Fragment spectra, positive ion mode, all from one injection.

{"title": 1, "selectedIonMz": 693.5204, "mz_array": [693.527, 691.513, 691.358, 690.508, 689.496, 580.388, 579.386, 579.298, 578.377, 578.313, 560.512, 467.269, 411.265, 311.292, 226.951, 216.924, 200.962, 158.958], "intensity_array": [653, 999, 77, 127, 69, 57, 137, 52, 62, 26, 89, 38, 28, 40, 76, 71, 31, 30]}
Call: Likely inorganic or metal-containing ion. A better scan would help confirm this. It comes off at 9.5 min.

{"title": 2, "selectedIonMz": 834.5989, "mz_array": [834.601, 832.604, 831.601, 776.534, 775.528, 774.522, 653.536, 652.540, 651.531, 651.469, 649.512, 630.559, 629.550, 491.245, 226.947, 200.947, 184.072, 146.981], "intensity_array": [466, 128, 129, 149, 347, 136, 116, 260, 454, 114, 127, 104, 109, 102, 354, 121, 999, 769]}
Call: Probably PC 40:6, C48H84NO8P, as [M+H]+. A better scan would help confirm this. It comes off at 9.7 min.
Annotated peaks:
184.072: C5H15NO4P+
629.550: C41H73O4+
649.512: C36H74O7P+
775.528: C45H76O8P+ (C3H9N lost)
834.601: C48H85NO8P+ (precursor)

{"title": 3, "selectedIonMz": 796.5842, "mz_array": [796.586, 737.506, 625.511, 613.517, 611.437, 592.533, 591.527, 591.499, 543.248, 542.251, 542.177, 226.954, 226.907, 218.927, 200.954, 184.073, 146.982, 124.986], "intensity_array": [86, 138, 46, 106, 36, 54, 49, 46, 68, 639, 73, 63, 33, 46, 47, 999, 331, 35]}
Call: Tentative composition C45H83NO8P+. It comes off at 9.8 min.
Annotated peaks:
184.073: C5H15NO4P+
591.499: C37H67O5+
592.533: C37H70NO4+
613.517: C40H69O4+
625.511: C34H74O7P+
737.506: C42H74O8P+ (C3H9N lost)
796.586: C45H83NO8P+ (precursor)

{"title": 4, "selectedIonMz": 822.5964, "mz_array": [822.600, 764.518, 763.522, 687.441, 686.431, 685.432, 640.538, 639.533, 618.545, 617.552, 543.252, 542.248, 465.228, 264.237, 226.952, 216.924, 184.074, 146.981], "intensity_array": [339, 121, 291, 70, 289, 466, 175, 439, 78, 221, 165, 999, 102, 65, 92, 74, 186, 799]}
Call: Tentative composition C47H85NO8P+. It comes off at 9.9 min.

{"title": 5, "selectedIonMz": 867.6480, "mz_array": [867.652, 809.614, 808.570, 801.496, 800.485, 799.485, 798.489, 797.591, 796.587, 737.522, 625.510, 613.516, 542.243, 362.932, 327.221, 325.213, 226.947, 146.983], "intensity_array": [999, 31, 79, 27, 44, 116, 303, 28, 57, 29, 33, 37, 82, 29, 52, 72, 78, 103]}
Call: Tentative composition C49H92N2O8P+. A better scan would help confirm this. It comes off at 9.9 min.

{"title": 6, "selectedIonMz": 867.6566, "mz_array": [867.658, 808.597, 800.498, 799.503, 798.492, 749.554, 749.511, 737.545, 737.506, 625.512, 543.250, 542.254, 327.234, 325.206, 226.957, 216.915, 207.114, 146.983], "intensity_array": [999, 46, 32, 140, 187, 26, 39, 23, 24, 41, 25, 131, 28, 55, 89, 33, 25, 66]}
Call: Tentative composition C49H92N2O8P+. A better scan would help confirm this. It comes off at 9.9 min.

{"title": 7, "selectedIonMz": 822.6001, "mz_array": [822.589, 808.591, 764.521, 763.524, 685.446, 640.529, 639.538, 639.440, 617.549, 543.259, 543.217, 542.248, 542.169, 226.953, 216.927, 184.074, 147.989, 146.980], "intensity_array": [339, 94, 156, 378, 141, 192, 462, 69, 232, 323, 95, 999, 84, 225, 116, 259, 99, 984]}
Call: Tentative composition C47H85NO8P+. It comes off at 10.0 min.

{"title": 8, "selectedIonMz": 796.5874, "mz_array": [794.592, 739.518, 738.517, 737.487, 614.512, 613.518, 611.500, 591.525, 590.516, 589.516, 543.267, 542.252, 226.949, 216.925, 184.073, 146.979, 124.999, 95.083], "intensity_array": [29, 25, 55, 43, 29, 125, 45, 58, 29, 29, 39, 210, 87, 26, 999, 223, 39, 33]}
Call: Tentative composition C45H83NO8P+. It comes off at 10.0 min.
Annotated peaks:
184.073: C5H15NO4P+
613.518: C40H69O4+

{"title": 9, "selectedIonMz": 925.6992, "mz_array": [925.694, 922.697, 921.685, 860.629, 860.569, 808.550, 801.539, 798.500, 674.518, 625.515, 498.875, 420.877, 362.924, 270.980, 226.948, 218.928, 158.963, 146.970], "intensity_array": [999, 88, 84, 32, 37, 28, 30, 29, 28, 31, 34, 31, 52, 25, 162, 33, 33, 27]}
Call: Tentative composition C52H98N2O9P+. A better scan would help confirm this. It comes off at 10.1 min.

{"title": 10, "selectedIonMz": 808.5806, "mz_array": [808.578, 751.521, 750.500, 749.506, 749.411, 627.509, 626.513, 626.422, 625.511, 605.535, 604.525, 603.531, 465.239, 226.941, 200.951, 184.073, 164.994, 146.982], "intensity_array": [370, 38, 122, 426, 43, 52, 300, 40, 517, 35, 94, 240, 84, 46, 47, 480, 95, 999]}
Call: Tentative composition C46H83NO8P+. Likely class: Glycerophospholipids. It comes off at 10.1 min.
Annotated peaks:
164.994: C4H6O5P+
184.073: C5H15NO4P+
465.239: C25H38O6P+
749.506: C43H74O8P+ (C3H9N lost)
750.500: C42H73NO8P+ (C4H10 lost)
808.578: C46H83NO8P+ (precursor)

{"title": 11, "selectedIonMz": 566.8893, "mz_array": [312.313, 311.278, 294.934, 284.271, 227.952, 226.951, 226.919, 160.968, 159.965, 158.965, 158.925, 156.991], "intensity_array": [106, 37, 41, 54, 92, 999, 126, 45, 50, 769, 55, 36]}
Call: Reads as salt cluster ion (C8O8F12Na5+). It comes off at 10.2 min.

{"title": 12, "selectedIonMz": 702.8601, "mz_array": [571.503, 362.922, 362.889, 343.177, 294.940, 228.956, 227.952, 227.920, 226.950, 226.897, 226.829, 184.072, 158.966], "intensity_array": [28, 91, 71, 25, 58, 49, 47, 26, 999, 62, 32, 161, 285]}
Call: Reads as salt cluster ion (C7H14O21P2Na9+). A better scan would help confirm this. It comes off at 10.3 min.

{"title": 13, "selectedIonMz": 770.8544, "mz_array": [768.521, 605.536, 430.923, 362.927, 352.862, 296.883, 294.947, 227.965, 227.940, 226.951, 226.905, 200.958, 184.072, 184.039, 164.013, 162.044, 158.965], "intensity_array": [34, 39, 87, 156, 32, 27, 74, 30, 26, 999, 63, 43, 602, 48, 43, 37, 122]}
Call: Reads as salt cluster ion (C11H7O18F6Na10+). A better scan would help confirm this. It comes off at 10.3 min.

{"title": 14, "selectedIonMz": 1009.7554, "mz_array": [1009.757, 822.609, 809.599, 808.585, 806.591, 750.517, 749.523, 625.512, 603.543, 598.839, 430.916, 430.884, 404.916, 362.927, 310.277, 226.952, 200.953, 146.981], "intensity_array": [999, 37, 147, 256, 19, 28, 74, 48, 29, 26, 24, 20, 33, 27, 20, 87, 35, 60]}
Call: Tentative composition C56H106NaO13+. This ion alone may not settle the call. It comes off at 10.3 min.
Annotated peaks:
200.953: C2HO11+
625.512: C39H70NaO4+
749.523: C41H74NaO10+
809.599: C43H85O13+
1009.757: C56H106NaO13+ (precursor)

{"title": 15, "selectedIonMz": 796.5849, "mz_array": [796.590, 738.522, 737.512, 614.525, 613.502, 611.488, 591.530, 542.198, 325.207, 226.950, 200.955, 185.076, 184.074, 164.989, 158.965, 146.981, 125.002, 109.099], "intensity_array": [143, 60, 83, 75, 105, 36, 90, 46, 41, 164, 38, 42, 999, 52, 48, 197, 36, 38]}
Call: Tentative composition C45H83NO8P+. It comes off at 10.4 min.
Annotated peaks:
737.512: C42H74O8P+ (C3H9N lost)
796.590: C45H83NO8P+ (precursor)

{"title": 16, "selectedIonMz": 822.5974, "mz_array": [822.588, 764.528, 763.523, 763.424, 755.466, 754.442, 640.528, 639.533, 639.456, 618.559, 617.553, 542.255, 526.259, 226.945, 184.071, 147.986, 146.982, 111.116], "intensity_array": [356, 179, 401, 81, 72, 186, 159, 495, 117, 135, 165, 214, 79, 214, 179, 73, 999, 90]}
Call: Ion formula C47H85NO8P+; adduct and structure open. It comes off at 10.5 min.

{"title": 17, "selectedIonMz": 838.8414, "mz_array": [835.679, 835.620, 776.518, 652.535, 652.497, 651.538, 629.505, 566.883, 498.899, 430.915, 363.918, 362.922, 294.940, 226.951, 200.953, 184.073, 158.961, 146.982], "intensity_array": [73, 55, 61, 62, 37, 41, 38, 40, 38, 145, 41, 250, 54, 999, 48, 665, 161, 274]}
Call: Reads as salt cluster ion (C12H8O20F6Na11+). A better scan would help confirm this. It comes off at 10.5 min.

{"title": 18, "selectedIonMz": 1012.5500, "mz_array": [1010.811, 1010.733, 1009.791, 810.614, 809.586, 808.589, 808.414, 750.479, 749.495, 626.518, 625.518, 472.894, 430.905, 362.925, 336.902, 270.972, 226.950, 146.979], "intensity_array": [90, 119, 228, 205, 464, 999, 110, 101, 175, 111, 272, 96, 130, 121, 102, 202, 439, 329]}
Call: Ion C53H84NNaO14P+, likely [M+Na]+ of C53H84NO14P; structure open. A better scan would help confirm this. It comes off at 10.6 min.
Structure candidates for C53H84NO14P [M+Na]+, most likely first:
Ridaforolimus, COC1CC2CCC(C)C(O)(O2)C(=O)C(=O)N2CCCCC2C(=O)OC(C(C)CC2CCC(OP(C)(C)=O)C(OC)C2)CC(=O)C(C)C=C(C)C(O)C(OC)C(=O)C(C)CC(C)C=CC=CC=C1C, p=34%
COC1CC2CCC(C)C(O)(O2)C(=O)C(=O)N2CCCCC2C(=O)OC(C(C)CC2CCC(OP(C)(C)=O)C(OC)C2)CC(=O)C(C)=CC(C)C(O)C(OC)C(=O)C(C)CC(C)C=CC=CC=C1C, p=6%
COC1CC2CCC(C)C(O)(O2)C(=O)C(=O)N2CCCCC2C(=O)OC(CCCC2CCC(OP(C)(C)=O)C(OC)C2)CC(=O)C(C)C=C(C)C(O)C(OC)C(=O)C(C)CC(C)C=CC=CC=C1C, p=5%
COC1CC2CCC(C)C(O)(O2)C(=O)C(=O)N2CCCCC2C(=O)OC(C(C)CCOC2CCC(OP(C)(C)=O)CC2)CC(=O)C(C)C=C(C)C(O)C(OC)C(=O)C(C)CC(C)C=CC=CC=C1C, p=4%
none of these, p=51%
Annotated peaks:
808.414: C43H64NNaO10P+

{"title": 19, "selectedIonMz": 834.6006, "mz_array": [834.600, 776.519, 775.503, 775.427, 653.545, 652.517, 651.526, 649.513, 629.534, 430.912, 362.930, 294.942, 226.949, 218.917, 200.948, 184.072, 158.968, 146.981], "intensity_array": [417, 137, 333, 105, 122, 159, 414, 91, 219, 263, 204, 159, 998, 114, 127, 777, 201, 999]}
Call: Tentative composition C48H85NO8P+. It comes off at 10.6 min.

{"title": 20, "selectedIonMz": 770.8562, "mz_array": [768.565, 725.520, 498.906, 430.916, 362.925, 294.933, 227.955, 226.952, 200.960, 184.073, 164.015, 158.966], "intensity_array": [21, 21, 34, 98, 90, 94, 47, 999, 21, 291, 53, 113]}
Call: Reads as salt cluster ion (C11H7O18F6Na10+). It comes off at 10.8 min.

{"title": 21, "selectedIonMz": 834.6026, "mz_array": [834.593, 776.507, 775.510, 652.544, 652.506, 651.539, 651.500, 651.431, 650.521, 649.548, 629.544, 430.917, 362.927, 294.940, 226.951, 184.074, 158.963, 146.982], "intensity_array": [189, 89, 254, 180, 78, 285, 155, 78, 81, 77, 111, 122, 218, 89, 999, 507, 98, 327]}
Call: Tentative composition C48H85NO8P+. A better scan would help confirm this. It comes off at 10.8 min.

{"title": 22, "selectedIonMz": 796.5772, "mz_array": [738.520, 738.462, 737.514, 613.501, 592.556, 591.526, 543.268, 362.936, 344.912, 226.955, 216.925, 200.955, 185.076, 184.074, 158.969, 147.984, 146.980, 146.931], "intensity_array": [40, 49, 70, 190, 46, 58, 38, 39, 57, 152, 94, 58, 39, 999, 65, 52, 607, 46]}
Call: Tentative composition C45H83NO8P+. It comes off at 10.9 min.
Annotated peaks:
158.969: CH4O7P+
184.074: C5H15NO4P+
737.514: C42H74O8P+ (C3H9N lost)

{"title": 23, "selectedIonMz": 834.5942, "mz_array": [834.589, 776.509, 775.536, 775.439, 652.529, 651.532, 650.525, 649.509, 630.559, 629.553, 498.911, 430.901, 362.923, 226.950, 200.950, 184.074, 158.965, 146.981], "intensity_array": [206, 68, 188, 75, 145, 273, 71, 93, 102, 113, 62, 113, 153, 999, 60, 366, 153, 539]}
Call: Tentative composition C48H85NO8P+. A better scan would help confirm this. It comes off at 11.0 min.

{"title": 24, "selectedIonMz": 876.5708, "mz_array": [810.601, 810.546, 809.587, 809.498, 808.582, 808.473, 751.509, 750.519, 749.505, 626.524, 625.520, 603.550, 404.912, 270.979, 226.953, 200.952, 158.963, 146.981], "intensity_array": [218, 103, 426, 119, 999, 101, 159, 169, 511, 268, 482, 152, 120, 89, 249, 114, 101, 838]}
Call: Tentative composition C47H84NNaO10P+. This ion alone may not settle the call. It comes off at 11.0 min.
Annotated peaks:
146.981: C2H5NaO4P+

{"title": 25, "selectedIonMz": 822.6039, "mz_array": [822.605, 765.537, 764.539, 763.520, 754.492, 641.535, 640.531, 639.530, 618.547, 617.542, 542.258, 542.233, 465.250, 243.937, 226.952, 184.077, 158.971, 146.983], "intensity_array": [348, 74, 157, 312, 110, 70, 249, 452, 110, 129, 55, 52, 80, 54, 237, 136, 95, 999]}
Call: Tentative composition C47H85NO8P+. It comes off at 11.1 min.
Annotated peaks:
146.983: C4H4O4P+
184.077: C12H10NO+
618.547: C39H72NO4+
765.537: C44H78O8P+ (C3H7N lost)
822.605: C47H85NO8P+ (precursor)

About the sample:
Source given for the study: animalia
Instrument: maXis
Preparation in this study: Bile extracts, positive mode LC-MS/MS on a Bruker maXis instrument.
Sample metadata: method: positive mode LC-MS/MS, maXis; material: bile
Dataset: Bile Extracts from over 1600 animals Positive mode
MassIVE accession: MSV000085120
